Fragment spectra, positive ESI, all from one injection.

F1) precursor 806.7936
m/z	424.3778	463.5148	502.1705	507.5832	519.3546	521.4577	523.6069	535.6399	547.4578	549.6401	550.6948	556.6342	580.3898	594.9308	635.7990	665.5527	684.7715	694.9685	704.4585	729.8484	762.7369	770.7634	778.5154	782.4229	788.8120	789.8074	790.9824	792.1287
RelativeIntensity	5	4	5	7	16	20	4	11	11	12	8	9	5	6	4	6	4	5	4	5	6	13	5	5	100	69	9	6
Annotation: Tentative composition C52H104NO4+. This scan alone may not settle the call. Observed at 29.6 min.

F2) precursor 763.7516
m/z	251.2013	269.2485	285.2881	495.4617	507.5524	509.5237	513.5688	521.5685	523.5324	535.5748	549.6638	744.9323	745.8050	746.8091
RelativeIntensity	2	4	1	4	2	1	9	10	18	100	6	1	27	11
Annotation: Tentative composition C50H99O4+. This scan alone may not settle the call. Some main peaks are unassigned, so the spectrum may be mixed. Observed at 29.6 min.

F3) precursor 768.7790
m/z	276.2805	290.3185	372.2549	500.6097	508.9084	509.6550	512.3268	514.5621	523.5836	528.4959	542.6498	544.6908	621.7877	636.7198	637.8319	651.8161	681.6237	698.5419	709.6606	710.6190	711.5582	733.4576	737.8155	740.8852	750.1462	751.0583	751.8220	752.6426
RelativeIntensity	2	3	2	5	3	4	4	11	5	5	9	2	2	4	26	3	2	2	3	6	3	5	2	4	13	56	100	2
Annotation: Tentative composition C49H102NO4+. This ion alone may not settle the call. Observed at 29.6 min.

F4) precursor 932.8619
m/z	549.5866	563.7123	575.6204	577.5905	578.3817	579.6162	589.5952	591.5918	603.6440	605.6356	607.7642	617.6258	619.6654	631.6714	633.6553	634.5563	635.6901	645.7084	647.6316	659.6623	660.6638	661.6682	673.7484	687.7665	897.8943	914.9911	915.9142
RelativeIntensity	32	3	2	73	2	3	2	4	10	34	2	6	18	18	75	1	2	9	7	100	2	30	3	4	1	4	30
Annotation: Tentative composition C59H114NO6+. Observed at 29.7 min.

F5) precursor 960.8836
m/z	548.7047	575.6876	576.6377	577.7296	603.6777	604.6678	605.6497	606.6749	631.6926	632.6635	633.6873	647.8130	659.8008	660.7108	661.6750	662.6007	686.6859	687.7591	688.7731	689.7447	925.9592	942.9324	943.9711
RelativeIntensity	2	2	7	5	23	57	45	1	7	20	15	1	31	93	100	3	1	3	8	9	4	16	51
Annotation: Tentative composition C61H116NO6+. The selected precursor is its M+2 isotope peak. Observed at 29.7 min.

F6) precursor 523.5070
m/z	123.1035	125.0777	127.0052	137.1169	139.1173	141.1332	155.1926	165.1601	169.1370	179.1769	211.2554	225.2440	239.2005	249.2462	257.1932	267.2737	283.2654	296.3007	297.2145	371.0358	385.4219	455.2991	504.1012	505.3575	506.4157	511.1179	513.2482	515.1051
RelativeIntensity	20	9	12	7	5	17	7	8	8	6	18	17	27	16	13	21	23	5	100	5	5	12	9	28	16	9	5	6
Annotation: Tentative composition C34H67O3+. This scan alone may not settle the call. Observed at 29.7 min.

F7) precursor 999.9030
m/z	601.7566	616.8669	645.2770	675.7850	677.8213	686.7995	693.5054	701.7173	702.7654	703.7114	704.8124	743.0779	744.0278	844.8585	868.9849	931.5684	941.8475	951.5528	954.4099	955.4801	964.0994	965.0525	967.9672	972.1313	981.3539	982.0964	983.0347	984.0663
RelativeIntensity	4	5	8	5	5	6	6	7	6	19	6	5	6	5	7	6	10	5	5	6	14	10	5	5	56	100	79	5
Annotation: Tentative composition C63H119N2O6+. This ion alone may not settle the call. Observed at 29.7 min.

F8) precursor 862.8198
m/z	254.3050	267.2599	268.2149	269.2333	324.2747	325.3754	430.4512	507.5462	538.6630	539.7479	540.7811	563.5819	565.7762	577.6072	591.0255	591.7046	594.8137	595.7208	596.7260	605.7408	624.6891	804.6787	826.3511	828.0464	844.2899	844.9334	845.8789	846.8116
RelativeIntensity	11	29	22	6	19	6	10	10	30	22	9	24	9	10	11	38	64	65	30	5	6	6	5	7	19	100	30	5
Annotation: Tentative composition C55H108NO5+. This scan alone may not settle the call. Observed at 29.7 min.

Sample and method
Source given for the study: soil microbial community
Mass spectrometer: LTQ Orbitrap Velos Pro
Run details: material: arid grassland soil; method: LC-MS/MS positive mode, reversed-phase lipidomics; time: 20 min after wet-up; treatment: rewetting with water to 19% gravimetric water
Project: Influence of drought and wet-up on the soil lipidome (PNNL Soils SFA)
Tags: soil lipidomics, drought, wet-up
Repository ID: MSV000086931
